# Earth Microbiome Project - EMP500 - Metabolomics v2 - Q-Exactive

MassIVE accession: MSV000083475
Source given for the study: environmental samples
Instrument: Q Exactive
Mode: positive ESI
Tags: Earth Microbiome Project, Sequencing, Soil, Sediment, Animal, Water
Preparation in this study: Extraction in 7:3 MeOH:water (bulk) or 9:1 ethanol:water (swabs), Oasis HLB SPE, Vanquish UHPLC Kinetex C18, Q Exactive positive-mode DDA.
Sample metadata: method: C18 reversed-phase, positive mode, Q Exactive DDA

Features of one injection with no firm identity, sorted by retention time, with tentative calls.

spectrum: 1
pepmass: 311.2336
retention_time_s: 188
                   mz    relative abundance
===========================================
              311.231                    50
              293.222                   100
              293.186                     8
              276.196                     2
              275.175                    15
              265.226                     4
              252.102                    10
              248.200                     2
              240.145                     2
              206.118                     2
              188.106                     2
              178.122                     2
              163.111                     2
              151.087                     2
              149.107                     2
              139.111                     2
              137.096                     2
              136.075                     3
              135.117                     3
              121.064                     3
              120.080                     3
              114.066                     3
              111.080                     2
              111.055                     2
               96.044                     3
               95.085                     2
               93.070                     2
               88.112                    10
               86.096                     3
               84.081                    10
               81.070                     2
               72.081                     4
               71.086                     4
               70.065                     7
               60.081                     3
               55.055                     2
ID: Ion formula probably C17H31N2O3+.
Fragment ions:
70.065 C4H8N+
72.081 C4H10N+
84.081 C5H10N+
88.112 C5H14N+
293.222 C17H29N2O2+ loss of H2O
311.231 precursor

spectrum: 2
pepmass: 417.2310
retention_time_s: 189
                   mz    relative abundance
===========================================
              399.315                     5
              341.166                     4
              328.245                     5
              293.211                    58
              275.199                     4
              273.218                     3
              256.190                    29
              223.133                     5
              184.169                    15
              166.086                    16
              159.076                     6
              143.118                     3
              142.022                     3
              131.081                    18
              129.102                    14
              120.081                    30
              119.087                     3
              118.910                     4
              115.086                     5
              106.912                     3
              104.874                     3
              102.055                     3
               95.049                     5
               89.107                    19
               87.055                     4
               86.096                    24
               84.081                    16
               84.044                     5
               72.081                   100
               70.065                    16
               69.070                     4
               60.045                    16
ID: By mass alone: 131.081 C5H11N2O2+, 129.102 C6H13N2O+, 120.081 C8H10N+, 89.107 C4H13N2+, 86.096 C5H12N+, 84.081 C5H10N+, 84.044 C4H6NO+, 72.081 C4H10N+, 70.065 C4H8N+, 60.045 C2H6NO+. Commonly read as 120.081 (phenylalanine immonium), 86.096 (leucine or isoleucine immonium), 84.081 (lysine or pipecolate immonium), though other structures fit. No confident formula. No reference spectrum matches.

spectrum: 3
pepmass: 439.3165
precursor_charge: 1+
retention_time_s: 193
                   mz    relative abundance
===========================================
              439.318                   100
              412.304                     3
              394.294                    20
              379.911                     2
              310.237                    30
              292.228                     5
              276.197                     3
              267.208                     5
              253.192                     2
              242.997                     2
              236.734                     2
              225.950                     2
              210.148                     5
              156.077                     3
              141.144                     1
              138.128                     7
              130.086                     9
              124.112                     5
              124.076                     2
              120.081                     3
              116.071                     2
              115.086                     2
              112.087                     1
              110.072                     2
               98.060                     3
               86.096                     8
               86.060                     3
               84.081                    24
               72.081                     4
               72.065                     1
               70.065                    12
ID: Ion formula probably C24H43N2O5+. A better scan would help confirm this.
Fragment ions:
70.065 C4H8N+
72.081 C4H10N+
84.081 C5H10N+
86.060 C4H8NO+
86.096 C5H12N+
98.060 C5H8NO+
115.086 C5H11N2O+
116.071 C5H10NO2+
120.081 C8H10N+
124.076 C7H10NO+
124.112 C8H14N+
130.086 C6H12NO2+
138.128 C9H16N+
210.148 C12H20NO2+
310.237 C18H32NO3+
394.294 C23H40NO4+ loss of CH3NO
439.318 precursor

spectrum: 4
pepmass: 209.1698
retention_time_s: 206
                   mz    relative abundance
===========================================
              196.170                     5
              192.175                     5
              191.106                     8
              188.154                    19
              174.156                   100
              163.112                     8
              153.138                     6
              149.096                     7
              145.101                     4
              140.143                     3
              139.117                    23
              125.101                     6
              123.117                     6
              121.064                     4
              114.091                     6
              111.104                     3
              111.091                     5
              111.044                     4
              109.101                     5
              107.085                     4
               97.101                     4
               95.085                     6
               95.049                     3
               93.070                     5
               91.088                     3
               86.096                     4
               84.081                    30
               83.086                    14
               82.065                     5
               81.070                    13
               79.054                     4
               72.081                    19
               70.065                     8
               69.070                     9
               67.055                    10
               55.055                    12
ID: No confident formula. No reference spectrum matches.

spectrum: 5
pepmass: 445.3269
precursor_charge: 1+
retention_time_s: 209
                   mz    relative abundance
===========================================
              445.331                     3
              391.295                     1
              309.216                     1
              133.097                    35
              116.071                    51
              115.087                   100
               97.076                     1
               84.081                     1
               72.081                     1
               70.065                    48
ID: Ion formula probably C23H45N2O6+. Another ion of the same compound would help confirm this.
Fragment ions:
70.065 C4H8N+
115.087 C5H11N2O+
116.071 C5H10NO2+
133.097 C5H13N2O2+
445.331 precursor

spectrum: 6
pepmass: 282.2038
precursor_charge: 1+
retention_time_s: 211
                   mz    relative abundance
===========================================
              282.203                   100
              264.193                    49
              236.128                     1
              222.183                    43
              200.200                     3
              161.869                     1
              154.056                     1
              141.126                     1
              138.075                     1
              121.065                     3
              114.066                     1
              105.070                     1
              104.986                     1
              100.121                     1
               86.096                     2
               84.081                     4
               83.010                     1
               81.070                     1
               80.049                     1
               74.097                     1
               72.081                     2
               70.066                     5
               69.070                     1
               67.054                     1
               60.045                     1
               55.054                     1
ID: Ion formula probably C14H29NNaO3+.
Fragment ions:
70.066 C4H8N+
72.081 C4H10N+
84.081 C5H10N+
121.065 C8H9O+
200.200 C12H26NO+ loss of C2H3NaO2
222.183 C12H25NNaO+ loss of C2H4O2
264.193 C14H27NNaO2+ loss of H2O
282.203 precursor

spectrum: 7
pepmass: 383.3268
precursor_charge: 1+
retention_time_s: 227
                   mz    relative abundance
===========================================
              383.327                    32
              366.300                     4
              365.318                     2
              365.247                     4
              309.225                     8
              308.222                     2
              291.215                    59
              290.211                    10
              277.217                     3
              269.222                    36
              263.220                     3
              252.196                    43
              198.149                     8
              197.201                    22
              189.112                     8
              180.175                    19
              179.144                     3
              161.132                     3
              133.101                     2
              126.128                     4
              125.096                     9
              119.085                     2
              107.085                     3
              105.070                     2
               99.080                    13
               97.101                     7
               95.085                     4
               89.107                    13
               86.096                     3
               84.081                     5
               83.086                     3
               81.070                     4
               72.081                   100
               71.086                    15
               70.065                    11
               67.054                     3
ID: C22H43N2O3+; most likely C22H42N2O3 as [M+H]+. No structure assigned.
Fragment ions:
70.065 C4H8N+
71.086 C5H11+
72.081 C4H10N+
84.081 C5H10N+
89.107 C4H13N2+
95.085 C7H11+
97.101 C7H13+
99.080 C6H11O+
125.096 C8H13O+
180.175 C12H22N+
197.201 C12H25N2+
198.149 C11H20NO2+
252.196 C15H26NO2+
269.222 C15H29N2O2+
383.327 precursor

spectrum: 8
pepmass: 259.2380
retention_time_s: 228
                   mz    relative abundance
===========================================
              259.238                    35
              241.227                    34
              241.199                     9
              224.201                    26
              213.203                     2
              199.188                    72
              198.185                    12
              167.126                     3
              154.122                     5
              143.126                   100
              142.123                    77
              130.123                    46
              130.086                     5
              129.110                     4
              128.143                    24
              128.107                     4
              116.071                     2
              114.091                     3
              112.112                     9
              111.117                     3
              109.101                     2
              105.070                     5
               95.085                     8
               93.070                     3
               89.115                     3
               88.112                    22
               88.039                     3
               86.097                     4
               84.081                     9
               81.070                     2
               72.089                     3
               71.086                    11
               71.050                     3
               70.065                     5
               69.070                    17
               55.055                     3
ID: Ion formula probably C14H31N2O2+. The call may need more than this one scan.
Fragment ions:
69.070 C5H9+
70.065 C4H8N+
71.086 C5H11+
84.081 C5H10N+
88.112 C5H14N+
95.085 C7H11+
105.070 C8H9+
112.112 C7H14N+
128.107 C7H14NO+
128.143 C8H18N+
130.086 C6H12NO2+
130.123 C7H16NO+
142.123 C8H16NO+
198.185 C12H24NO+ loss of C2H7NO
224.201 C14H26NO+ loss of H2O + NH3
241.227 C14H29N2O+ loss of H2O
259.238 precursor
